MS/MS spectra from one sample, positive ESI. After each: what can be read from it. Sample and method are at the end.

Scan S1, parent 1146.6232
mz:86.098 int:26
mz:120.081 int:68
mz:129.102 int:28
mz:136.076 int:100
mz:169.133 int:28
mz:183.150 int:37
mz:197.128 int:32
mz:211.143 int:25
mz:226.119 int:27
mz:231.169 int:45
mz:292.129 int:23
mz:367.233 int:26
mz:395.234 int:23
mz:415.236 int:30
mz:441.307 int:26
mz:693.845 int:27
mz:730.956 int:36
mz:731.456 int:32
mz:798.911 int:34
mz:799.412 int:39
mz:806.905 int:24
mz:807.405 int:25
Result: Fragments with one fitting formula: 136.076 C8H10NO+, 129.102 C6H13N2O+, 120.081 C8H10N+. Commonly read as 136.076 (tyrosine immonium), 120.081 (phenylalanine immonium), though other structures fit. No formula scored well. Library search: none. Elutes at 306 s.

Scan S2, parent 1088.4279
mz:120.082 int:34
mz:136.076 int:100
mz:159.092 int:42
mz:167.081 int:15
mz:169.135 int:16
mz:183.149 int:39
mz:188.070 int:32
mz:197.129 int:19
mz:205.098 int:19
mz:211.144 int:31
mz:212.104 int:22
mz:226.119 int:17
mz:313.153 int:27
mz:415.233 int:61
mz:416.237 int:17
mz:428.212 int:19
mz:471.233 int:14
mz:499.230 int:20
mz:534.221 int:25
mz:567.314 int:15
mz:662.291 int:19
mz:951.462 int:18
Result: Fragments with one fitting formula: 169.135 C9H17N2O+, 159.092 C10H11N2+, 136.076 C8H10NO+. Commonly read as 159.092 (tryptophan immonium), 136.076 (tyrosine immonium), though other structures fit. No formula scored well. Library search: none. Elutes at 312 s.

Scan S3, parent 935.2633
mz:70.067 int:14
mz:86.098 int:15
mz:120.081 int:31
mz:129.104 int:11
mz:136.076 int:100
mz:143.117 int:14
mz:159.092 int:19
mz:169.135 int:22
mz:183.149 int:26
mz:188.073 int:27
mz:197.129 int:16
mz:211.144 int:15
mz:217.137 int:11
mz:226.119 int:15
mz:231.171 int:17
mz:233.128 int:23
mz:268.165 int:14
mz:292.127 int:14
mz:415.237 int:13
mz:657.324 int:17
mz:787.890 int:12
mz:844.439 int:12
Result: Fragments with one fitting formula: 136.076 C8H10NO+, 120.081 C8H10N+. Commonly read as 136.076 (tyrosine immonium), 120.081 (phenylalanine immonium), though other structures fit. No formula scored well. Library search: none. Elutes at 310 s.

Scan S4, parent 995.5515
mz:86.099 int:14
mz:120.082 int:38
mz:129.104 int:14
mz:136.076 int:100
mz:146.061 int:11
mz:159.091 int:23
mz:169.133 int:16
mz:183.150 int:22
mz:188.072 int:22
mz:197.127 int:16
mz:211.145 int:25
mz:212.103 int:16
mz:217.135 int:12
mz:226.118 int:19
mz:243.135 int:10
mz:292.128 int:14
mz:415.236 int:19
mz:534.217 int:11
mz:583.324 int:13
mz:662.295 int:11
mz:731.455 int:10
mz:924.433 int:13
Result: Fragments with one fitting formula: 136.076 C8H10NO+, 120.082 C8H10N+. Commonly read as 136.076 (tyrosine immonium), 120.082 (phenylalanine immonium), though other structures fit. No formula scored well. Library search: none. Elutes at 307 s.

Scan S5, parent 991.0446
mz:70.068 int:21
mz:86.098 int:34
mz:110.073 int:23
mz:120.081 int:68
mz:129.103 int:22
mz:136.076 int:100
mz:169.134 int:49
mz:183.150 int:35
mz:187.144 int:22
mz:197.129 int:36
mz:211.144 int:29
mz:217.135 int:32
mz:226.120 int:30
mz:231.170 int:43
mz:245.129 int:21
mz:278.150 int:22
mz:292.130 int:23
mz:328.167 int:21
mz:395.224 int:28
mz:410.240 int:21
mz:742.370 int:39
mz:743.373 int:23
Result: Fragments with one fitting formula: 169.134 C9H17N2O+, 136.076 C8H10NO+, 129.103 C6H13N2O+, 120.081 C8H10N+. Commonly read as 136.076 (tyrosine immonium), 120.081 (phenylalanine immonium), though other structures fit. No formula scored well. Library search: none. Elutes at 315 s.

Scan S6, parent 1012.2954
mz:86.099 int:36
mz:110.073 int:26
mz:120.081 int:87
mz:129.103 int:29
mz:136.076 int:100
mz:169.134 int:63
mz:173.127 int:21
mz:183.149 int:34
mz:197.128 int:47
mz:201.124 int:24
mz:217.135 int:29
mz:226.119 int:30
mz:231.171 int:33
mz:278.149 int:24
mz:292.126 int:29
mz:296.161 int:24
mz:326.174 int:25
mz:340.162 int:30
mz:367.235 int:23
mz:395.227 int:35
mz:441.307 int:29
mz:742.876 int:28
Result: Fragments with one fitting formula: 169.134 C9H17N2O+, 136.076 C8H10NO+, 129.103 C6H13N2O+, 120.081 C8H10N+. Commonly read as 136.076 (tyrosine immonium), 120.081 (phenylalanine immonium), though other structures fit. No formula scored well. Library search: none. Elutes at 314 s.

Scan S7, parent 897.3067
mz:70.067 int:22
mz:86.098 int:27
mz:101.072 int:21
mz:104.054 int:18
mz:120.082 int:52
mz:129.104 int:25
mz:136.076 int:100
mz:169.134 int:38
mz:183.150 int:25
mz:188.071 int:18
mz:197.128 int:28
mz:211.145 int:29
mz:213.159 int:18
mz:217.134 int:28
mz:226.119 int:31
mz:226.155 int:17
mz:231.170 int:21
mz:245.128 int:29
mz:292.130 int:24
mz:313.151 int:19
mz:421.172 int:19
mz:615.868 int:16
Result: Fragments with one fitting formula: 169.134 C9H17N2O+, 136.076 C8H10NO+, 101.072 C4H9N2O+. Commonly read as 136.076 (tyrosine immonium), though other structures fit. No formula scored well. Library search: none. Elutes at 313 s.

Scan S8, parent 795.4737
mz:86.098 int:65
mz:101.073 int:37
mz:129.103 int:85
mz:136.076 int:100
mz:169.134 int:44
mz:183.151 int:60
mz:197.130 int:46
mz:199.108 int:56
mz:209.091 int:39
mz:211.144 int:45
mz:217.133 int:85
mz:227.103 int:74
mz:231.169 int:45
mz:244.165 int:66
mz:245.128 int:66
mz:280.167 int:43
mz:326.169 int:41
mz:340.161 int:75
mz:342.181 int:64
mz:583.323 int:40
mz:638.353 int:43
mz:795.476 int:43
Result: Fragments with one fitting formula: 169.134 C9H17N2O+, 136.076 C8H10NO+, 129.103 C6H13N2O+. Commonly read as 136.076 (tyrosine immonium), though other structures fit. No formula scored well. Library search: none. Elutes at 290 s.

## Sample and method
Source given for the study: food metagenome
MS platform: maXis
Method: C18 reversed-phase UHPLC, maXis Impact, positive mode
Material: yogurt
Extract: ethanol
Project: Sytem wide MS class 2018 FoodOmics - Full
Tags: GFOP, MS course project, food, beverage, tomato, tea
